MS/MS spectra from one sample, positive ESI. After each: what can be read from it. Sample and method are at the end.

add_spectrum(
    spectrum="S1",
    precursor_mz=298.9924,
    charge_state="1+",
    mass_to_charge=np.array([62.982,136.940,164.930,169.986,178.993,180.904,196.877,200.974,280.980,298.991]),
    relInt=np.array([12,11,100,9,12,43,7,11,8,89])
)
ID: Reads as iron adduct ion (FeC13H11N2OS+). Confidence 0.69. Elutes at 0.4 min.

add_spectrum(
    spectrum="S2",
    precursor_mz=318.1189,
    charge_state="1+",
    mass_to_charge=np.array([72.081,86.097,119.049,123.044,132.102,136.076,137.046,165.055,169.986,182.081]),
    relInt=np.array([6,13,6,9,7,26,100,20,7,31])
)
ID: By mass alone: 86.097 C5H12N+, 72.081 C4H10N+. Elutes at 0.4 min.

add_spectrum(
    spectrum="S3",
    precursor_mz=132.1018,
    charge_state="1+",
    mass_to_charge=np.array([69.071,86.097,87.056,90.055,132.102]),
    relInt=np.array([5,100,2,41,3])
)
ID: [M+H]+ of C6H13NO2; a weak lead is Leucine, CC(C)CC(N)C(=O)O or something close to it. Class: Carboxylic acids and derivatives. Confidence 0.55. Elutes at 0.4 min.
Assigned peaks: 69.071 = C5H9+ (loss of CH5NO2); 86.097 = C5H12N+ (loss of CH2O2); 90.055 = C3H8NO2+ (loss of C3H6); 132.102 = C6H14NO2+ (precursor)
Possible structures for C6H13NO2 [M+H]+ (probability): Leucine, CC(C)CC(N)C(=O)O, p=0.55; Isoleucine, CCC(C)C(N)C(=O)O, p=0.06; something else, p=0.39

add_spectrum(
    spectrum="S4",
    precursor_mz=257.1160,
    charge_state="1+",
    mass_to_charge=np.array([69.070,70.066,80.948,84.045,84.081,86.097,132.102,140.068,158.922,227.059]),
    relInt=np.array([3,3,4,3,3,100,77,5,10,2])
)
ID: By mass alone: 86.097 C5H12N+. Candidate ion formulas, none certain: C8H21N2O5S+ (68% of fragment height). Elutes at 0.4 min.

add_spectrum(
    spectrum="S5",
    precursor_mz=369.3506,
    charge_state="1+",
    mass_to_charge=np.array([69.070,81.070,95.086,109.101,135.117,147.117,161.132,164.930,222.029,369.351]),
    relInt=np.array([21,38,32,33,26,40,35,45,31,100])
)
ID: By mass alone: 161.132 C12H17+, 147.117 C11H15+, 135.117 C10H15+, 109.101 C8H13+, 95.086 C7H11+, 81.070 C6H9+, 69.070 C5H9+. Elutes at 0.4 min.

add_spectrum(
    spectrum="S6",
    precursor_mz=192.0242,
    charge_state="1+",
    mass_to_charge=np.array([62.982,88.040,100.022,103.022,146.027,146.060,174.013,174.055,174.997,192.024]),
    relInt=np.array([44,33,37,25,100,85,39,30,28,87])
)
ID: Neutral losses: H2O to 174.013, C5H7NO3 to 62.982. Elutes at 0.4 min.

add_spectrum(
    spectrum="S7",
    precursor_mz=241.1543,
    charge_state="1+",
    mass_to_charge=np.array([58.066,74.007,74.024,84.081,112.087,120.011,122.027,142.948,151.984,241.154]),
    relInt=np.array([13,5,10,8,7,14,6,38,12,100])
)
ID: Ion formula probably C12H21N2O3+. This spectrum alone may not be enough to confirm it. Elutes at 0.4 min.

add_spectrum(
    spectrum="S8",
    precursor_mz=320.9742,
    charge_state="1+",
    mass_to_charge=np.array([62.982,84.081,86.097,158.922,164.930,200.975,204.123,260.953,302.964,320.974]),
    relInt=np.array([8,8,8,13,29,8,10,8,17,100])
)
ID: Neutral losses: H2O to 302.964, C6H10O5 to 158.922. By mass alone: 86.097 C5H12N+, 84.081 C5H10N+. Candidate ion formulas, none certain: C9H11BrClN4O2+ (52% of fragment height). Elutes at 0.4 min.

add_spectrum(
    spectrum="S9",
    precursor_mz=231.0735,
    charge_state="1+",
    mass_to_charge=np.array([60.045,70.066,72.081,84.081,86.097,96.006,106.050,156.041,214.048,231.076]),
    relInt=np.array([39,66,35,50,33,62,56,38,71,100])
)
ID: Neutral losses: NH3 to 214.048. By mass alone: 106.050 C3H8NO3+, 84.081 C5H10N+, 72.081 C4H10N+, 70.066 C4H8N+, 60.045 C2H6NO+. Candidate ion formulas, none certain: C5H16N2O6P+ (80% of fragment height); C10H12N2NaO3+ (80% of fragment height). Elutes at 0.4 min.

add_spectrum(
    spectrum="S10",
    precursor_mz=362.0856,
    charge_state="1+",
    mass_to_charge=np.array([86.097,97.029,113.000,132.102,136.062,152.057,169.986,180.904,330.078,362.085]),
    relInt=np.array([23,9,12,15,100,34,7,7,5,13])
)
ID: Ion formula probably C11H17N5O7P+. Confidence 0.57. Elutes at 0.4 min.
Assigned peaks: 86.097 = C5H12N+; 97.029 = C5H5O2+; 113.000 = CH6O4P+; 132.102 = C6H14NO2+; 136.062 = C5H6N5+; 362.085 = C11H17N5O7P+ (precursor)
Possible structures for C11H16N5O7P [M+H]+ (probability): COP(=O)(O)OC1C(CO)OC(n2cnc3c(N)ncnc32)C1O, p=0.30; COP(=O)(O)OCC1OC(n2cnc3c(N)ncnc32)C(O)C1O, p=0.03; something else, p=0.67

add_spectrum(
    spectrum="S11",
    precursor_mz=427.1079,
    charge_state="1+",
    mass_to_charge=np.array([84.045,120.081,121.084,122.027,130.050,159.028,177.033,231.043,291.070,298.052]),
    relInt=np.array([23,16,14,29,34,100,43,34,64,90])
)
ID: By mass alone: 130.050 C5H8NO3+, 120.081 C8H10N+, 84.045 C4H6NO+. Elutes at 0.4 min.

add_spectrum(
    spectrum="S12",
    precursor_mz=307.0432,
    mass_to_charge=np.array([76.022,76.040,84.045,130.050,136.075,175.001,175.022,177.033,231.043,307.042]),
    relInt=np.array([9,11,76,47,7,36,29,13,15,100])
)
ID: Neutral losses: C5H8O4 to 175.001. By mass alone: 130.050 C5H8NO3+, 84.045 C4H6NO+, 76.040 C2H6NO2+. Candidate ion formulas, none certain: C8H12N4O7P+ (74% of fragment height). Elutes at 0.5 min.

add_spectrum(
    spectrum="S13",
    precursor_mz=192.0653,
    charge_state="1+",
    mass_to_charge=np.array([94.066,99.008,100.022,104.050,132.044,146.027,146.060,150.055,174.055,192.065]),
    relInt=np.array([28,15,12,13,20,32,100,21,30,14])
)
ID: Likely formula C10H9NO3 ([M+H]+, ion C10H10NO3+). Confidence 0.84. Elutes at 0.5 min.
Assigned peaks: 94.066 = C6H8N+ (loss of C4H2O3); 99.008 = C4H3O3+ (loss of C6H7N); 104.050 = C7H6N+ (loss of C3H4O3); 132.044 = C8H6NO+ (loss of C2H4O2); 146.060 = C9H8NO+ (loss of CH2O2); 150.055 = C8H8NO2+ (loss of C2H2O); 174.055 = C10H8NO2+ (loss of H2O); 192.065 = C10H10NO3+ (precursor)

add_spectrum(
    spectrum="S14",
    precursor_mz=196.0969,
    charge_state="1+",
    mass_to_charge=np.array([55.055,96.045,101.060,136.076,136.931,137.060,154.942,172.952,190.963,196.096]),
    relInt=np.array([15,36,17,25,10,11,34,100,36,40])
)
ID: Composition C10H14NO3+; not identified further. Some main peaks are unassigned, so the spectrum may be mixed. Elutes at 0.5 min.

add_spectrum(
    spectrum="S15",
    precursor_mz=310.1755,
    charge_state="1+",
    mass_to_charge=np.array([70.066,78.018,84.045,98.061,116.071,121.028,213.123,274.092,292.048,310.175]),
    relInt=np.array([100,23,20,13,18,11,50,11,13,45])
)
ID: [M+H]+ of C15H23N3O4; probably Pro-Pro-Pro, O=C(O)C1CCCN1C(=O)C1CCCN1C(=O)C1CCCN1 or a near isomer. Confidence 0.73. Elutes at 0.5 min.
Assigned peaks: 70.066 = C4H8N+; 78.018 = CH4NO3+; 84.045 = C4H6NO+; 98.061 = C5H8NO+; 116.071 = C5H10NO2+; 121.028 = C7H5O2+; 213.123 = C10H17N2O3+ (loss of C5H7NO); 310.175 = C15H24N3O4+ (precursor)
Possible structures for C15H23N3O4 [M+H]+ (probability): Pro-Pro-Pro, O=C(O)C1CCCN1C(=O)C1CCCN1C(=O)C1CCCN1, p=0.73; something else, p=0.27

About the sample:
Species: Golden Syrian hamster
Acquired on: Q Exactive Plus
Material: gut
Health: infected with Leishmania donovani
Method: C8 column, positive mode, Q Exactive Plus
Treatment: no antibiotics
Title: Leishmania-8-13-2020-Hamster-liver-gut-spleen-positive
